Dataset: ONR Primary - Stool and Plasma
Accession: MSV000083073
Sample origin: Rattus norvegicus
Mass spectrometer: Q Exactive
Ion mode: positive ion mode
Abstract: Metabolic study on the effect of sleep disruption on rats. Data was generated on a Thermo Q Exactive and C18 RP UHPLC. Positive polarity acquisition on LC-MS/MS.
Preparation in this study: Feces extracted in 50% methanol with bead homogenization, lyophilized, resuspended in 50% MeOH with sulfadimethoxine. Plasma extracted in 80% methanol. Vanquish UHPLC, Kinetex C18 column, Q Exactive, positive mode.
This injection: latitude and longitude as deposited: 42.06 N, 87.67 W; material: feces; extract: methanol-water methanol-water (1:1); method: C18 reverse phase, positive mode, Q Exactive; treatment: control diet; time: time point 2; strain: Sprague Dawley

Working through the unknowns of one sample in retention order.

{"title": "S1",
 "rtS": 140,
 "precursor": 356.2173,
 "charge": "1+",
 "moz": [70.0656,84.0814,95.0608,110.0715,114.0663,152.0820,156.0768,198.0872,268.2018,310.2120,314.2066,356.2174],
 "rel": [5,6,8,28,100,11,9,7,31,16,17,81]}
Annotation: [M+H]+ of C17H29N3O5, probably N(alpha)-acetyl-N(tele)-(1,4-dihydroxynonan-3-yl)-histidine, CCCCCC(O)C(CCO)n1cnc(CC(NC(C)=O)C(=O)O)c1.
Chance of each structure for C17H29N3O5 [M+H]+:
- N(alpha)-acetyl-N(tele)-(1,4-dihydroxynonan-3-yl)-histidine, CCCCCC(O)C(CCO)n1cnc(CC(NC(C)=O)C(=O)O)c1 75%
- not listed 25%
Peaks:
- 70.0656 = C4H8N+
- 84.0814 = C5H10N+
- 95.0608 = C5H7N2+
- 110.0715 = C5H8N3+ histidine immonium
- 114.0663 = C4H8N3O+
- 152.0820 = C7H10N3O+
- 156.0768 = C6H10N3O2+
- 198.0872 = C8H12N3O3+ (*n1cnc(CC(NC(C)=O)C(=O)O)c1)
- 268.2018 = C14H26N3O2+ (C3H4O3 lost)
- 310.2120 = C16H28N3O3+ (CH2O2 lost)
- 314.2066 = C15H28N3O4+ (C2H2O lost)
- 356.2174 = precursor

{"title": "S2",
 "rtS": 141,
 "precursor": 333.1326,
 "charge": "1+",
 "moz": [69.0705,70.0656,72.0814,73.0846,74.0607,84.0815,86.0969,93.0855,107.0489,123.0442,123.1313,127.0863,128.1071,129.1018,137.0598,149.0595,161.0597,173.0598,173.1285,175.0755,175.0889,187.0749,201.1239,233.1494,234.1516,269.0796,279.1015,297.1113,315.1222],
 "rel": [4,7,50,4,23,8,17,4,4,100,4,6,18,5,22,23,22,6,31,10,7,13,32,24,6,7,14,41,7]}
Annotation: Neutral losses: 2 H2O to 297.1113, 3 H2O to 279.1015, C6H10O4 to 187.0749. Low-mass fragments fit 173.1285 C8H17N2O2+, 128.1071 C7H14NO+, 127.0863 C6H11N2O+, 123.0442 C7H7O2+, 86.0969 C5H12N+, 72.0814 C4H10N+, 70.0656 C4H8N+. Often a marker: 86.0969 (leucine or isoleucine immonium); isomers are possible.

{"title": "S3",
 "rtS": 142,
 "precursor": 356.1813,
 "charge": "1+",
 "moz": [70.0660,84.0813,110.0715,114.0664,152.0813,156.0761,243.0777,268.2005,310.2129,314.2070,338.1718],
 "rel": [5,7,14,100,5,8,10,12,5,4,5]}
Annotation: Ranked ion formulas (unconfirmed): C16H26N3O6+ (41% of fragment height). If right, neutral C16H25N3O6, [M+H]+. Under C16H26N3O6+: assigned ions: 338.1718 C16H24N3O5+, 243.0777 C13H11N2O3+, 156.0761 C6H10N3O2+, 152.0813 C7H10N3O+, 114.0664 C4H8N3O+, 110.0715 C5H8N3+, 84.0813 C5H10N+, 70.0660 C4H8N+.

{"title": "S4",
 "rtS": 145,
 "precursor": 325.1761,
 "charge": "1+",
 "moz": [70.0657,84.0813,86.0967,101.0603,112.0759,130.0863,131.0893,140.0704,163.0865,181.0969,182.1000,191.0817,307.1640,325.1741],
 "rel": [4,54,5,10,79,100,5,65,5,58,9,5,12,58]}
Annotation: Ranked ion formulas (unconfirmed): C16H25N2O5+ (82% of fragment height). If right, neutral C16H24N2O5, [M+H]+. Under C16H25N2O5+: fragment formulas: 191.0817 C10H11N2O2+, 181.0969 C9H13N2O2+, 163.0865 C9H11N2O+, 140.0704 C7H10NO2+, 130.0863 C6H12NO2+, 112.0759 C6H10NO+, 101.0603 C5H9O2+, 86.0967 C5H12N+, 84.0813 C5H10N+, 70.0657 C4H8N+.

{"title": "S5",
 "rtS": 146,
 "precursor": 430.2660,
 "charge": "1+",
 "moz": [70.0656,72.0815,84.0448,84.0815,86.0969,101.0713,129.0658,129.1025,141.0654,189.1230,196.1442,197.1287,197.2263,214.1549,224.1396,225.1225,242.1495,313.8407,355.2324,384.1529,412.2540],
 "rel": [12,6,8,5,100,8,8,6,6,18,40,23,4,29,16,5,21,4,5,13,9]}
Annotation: C19H36N5O6+; most likely C19H35N5O6 as [M+H]+. No structure assigned.
Chance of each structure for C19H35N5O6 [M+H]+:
- CC(C)CC(NC(=O)C(N)CCC(N)=O)C(=O)NC(CC(C)C)C(=O)NCC(=O)O 17%
- not listed 83%
Peaks:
- 70.0656 = C4H8N+
- 72.0815 = C4H10N+
- 84.0448 = C4H6NO+
- 84.0815 = C5H10N+
- 86.0969 = C5H12N+
- 101.0713 = C4H9N2O+
- 129.0658 = C5H9N2O2+
- 129.1025 = C6H13N2O+
- 141.0654 = C6H9N2O2+
- 189.1230 = C8H17N2O3+
- 196.1442 = C10H18N3O+
- 197.1287 = C10H17N2O2+
- 197.2263 = C14H29+
- 214.1549 = C10H20N3O2+
- 224.1396 = C11H18N3O2+
- 242.1495 = C11H20N3O3+ (C8H16N2O3 lost)

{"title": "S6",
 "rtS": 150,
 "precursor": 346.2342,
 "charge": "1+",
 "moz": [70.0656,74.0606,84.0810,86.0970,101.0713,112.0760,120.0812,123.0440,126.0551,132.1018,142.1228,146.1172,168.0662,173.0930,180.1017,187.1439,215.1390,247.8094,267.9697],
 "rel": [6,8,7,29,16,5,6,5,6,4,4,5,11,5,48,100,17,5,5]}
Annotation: Tentatively Thr-Leu-Ile, CCC(C)C(NC(=O)C(CC(C)C)NC(=O)C(N)C(C)O)C(=O)O or a related isomer (C16H31N3O5, [M+H]+). Likely class: Polypeptides.
Peaks:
- 70.0656 = C4H8N+
- 74.0606 = C3H8NO+
- 84.0810 = C5H10N+
- 86.0970 = C5H12N+
- 101.0713 = C4H9N2O+
- 112.0760 = C6H10NO+
- 120.0812 = C8H10N+
- 123.0440 = C7H7O2+
- 126.0551 = C6H8NO2+
- 132.1018 = C6H14NO2+
- 142.1228 = C8H16NO+
- 146.1172 = C7H16NO2+
- 168.0662 = C8H10NO3+ (C8H22N2O2 lost)
- 173.0930 = C7H13N2O3+ (C9H19NO2 lost)
- 180.1017 = C10H14NO2+ (C6H18N2O3 lost)
- 187.1439 = C9H19N2O2+ (C7H13NO3 lost)
- 215.1390 = C10H19N2O3+ (C6H13NO2 lost)

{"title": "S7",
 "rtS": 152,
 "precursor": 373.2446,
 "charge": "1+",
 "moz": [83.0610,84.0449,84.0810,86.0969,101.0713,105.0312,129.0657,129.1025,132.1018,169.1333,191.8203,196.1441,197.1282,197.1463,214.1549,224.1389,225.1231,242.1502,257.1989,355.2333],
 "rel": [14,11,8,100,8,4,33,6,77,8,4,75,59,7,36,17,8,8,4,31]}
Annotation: Tentatively Gln-Leu-Ile, CCC(C)C(NC(=O)C(CC(C)C)NC(=O)C(N)CCC(N)=O)C(=O)O or a related isomer (C17H32N4O5, [M+H]+).
Chance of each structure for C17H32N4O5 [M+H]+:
- Gln-Ile-Leu, CCC(C)C(NC(=O)C(N)CCC(N)=O)C(=O)NC(CC(C)C)C(=O)O 8%
- Gln-Leu-Ile, CCC(C)C(NC(=O)C(CC(C)C)NC(=O)C(N)CCC(N)=O)C(=O)O 5%
- Gln-Leu-Leu, CC(C)CC(NC(=O)C(CC(C)C)NC(=O)C(N)CCC(N)=O)C(=O)O 5%
- not listed 82%
Peaks:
- 83.0610 = C4H7N2+
- 84.0449 = C4H6NO+
- 84.0810 = C5H10N+
- 86.0969 = C5H12N+
- 101.0713 = C4H9N2O+
- 129.0657 = C5H9N2O2+
- 129.1025 = C6H13N2O+
- 132.1018 = C6H14NO2+
- 169.1333 = C9H17N2O+
- 196.1441 = C10H18N3O+ (C7H15NO4 lost)
- 197.1282 = C10H17N2O2+ (C7H16N2O3 lost)
- 214.1549 = C10H20N3O2+ (C7H13NO3 lost)
- 224.1389 = C11H18N3O2+ (C6H15NO3 lost)
- 225.1231 = C11H17N2O3+ (C6H16N2O2 lost)
- 242.1502 = C11H20N3O3+ (C6H13NO2 lost)
- 355.2333 = C17H31N4O4+ (H2O lost)

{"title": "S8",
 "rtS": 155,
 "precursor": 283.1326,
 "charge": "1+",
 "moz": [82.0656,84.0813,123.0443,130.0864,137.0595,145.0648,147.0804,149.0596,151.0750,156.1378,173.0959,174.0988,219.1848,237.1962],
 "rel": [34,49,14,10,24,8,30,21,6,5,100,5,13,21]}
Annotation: Low-mass fragments fit 130.0864 C6H12NO2+, 123.0443 C7H7O2+, 84.0813 C5H10N+, 82.0656 C5H8N+. Often a marker: 84.0813 (lysine or pipecolate immonium); isomers are possible.

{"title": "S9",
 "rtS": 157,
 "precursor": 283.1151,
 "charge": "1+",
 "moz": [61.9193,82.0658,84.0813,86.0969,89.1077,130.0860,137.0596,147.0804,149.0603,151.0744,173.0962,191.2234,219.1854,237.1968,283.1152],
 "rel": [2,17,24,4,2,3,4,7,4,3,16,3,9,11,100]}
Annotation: Neutral losses: C5H8O4 to 151.0744. Low-mass fragments fit 130.0860 C6H12NO2+, 89.1077 C4H13N2+, 86.0969 C5H12N+. Often a marker: 86.0969 (leucine or isoleucine immonium); isomers are possible.

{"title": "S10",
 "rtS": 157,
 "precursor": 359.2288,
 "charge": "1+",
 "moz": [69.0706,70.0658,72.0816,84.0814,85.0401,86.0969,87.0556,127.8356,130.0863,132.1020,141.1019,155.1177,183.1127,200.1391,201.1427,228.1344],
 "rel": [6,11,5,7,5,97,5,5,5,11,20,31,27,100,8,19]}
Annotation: Tentatively Asn-Leu-Ile, CCC(C)C(NC(=O)C(CC(C)C)NC(=O)C(N)CC(N)=O)C(=O)O or a related isomer (C16H30N4O5, [M+H]+).
Peaks:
- 69.0706 = C5H9+
- 70.0658 = C4H8N+
- 72.0816 = C4H10N+
- 84.0814 = C5H10N+
- 85.0401 = C3H5N2O+
- 86.0969 = C5H12N+
- 87.0556 = C3H7N2O+
- 130.0863 = C6H12NO2+
- 132.1020 = C6H14NO2+
- 141.1019 = C7H13N2O+
- 155.1177 = C8H15N2O+
- 183.1127 = C9H15N2O2+ (C7H16N2O3 lost)
- 200.1391 = C9H18N3O2+ (C7H13NO3 lost)
- 228.1344 = C10H18N3O3+ (C6H13NO2 lost)

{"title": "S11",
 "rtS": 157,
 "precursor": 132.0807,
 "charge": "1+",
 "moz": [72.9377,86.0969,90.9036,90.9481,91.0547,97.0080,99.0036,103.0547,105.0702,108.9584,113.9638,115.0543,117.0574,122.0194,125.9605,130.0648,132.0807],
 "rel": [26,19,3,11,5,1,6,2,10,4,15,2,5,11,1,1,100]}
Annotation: Ion formula probably C9H10N+.

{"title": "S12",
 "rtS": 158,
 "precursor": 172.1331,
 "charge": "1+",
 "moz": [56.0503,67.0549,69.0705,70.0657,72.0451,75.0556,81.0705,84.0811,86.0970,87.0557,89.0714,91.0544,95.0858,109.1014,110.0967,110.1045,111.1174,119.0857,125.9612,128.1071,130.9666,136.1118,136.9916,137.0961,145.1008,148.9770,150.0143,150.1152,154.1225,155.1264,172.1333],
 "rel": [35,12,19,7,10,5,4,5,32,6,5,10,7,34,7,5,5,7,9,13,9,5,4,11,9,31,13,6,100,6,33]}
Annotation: Tentatively gabapentin, NCC1(CC(=O)O)CCCCC1 (C9H17NO2, [M+H]+).
Chance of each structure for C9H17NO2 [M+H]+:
- gabapentin, NCC1(CC(=O)O)CCCCC1 68%
- not listed 32%
Peaks:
- 56.0503 = C3H6N+ (C6H12O2 lost)
- 67.0549 = C5H7+ (C4H11NO2 lost)
- 69.0705 = C5H9+ (C4H9NO2 lost)
- 70.0657 = C4H8N+ (C5H10O2 lost)
- 72.0451 = C3H6NO+ (C6H12O lost)
- 81.0705 = C6H9+ (C3H9NO2 lost)
- 84.0811 = C5H10N+ (C4H8O2 lost)
- 86.0970 = C5H12N+ (C4H6O2 lost)
- 91.0544 = C7H7+ (C2H11NO2 lost)
- 95.0858 = C7H11+ (C2H7NO2 lost)
- 109.1014 = C8H13+ (CH5NO2 lost)
- 110.0967 = C7H12N+ (C2H6O2 lost)
- 111.1174 = C8H15+ (CH3NO2 lost)
- 119.0857 = C9H11+ (2 H2O + NH3 lost)
- 128.1071 = C7H14NO+ (C2H4O lost)
- 136.1118 = C9H14N+ (2 H2O lost)
- 137.0961 = C9H13O+ (H2O + NH3 lost)
- 154.1225 = C9H16NO+ (H2O lost)
- 172.1333 = precursor

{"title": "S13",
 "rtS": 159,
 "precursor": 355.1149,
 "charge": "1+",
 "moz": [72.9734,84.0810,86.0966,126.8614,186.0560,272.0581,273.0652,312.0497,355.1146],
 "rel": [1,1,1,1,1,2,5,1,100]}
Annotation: Low-mass fragments fit 86.0966 C5H12N+, 84.0810 C5H10N+. Often a marker: 86.0966 (leucine or isoleucine immonium), 84.0810 (lysine or pipecolate immonium); isomers are possible.

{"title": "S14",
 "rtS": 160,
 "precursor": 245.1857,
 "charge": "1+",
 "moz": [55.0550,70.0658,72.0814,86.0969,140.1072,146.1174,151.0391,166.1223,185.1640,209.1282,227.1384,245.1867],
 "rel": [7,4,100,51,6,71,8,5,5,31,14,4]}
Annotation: Tentatively Isoleucylisoleucine, CCC(C)C(N)C(=O)NC(C(=O)O)C(C)CC or a related isomer (C12H24N2O3, [M+H]+).
Peaks:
- 55.0550 = C4H7+ (C8H18N2O3 lost)
- 70.0658 = C4H8N+ (C8H17NO3 lost)
- 72.0814 = C4H10N+ (C8H15NO3 lost)
- 86.0969 = C5H12N+ (C7H13NO3 lost)
- 140.1072 = C8H14NO+ (C4H11NO2 lost)
- 146.1174 = C7H16NO2+ (C5H9NO lost)
- 166.1223 = C10H16NO+ (C2H9NO2 lost)
- 245.1867 = precursor

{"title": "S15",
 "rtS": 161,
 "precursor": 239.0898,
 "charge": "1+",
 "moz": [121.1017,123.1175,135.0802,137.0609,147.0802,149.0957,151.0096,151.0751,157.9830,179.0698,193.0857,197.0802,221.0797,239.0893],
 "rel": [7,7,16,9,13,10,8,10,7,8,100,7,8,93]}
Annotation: Neutral losses: CH2O2 to 193.0857. Low-mass fragments fit 147.0802 C10H11O+, 135.0802 C9H11O+.

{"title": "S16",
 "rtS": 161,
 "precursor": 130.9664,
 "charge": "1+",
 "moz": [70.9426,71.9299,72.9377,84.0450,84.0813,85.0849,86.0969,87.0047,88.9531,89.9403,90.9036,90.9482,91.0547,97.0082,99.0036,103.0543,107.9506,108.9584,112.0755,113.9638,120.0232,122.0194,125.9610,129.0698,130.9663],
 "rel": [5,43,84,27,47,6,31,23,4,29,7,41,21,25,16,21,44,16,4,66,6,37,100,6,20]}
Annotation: Likely inorganic or metal-containing ion.
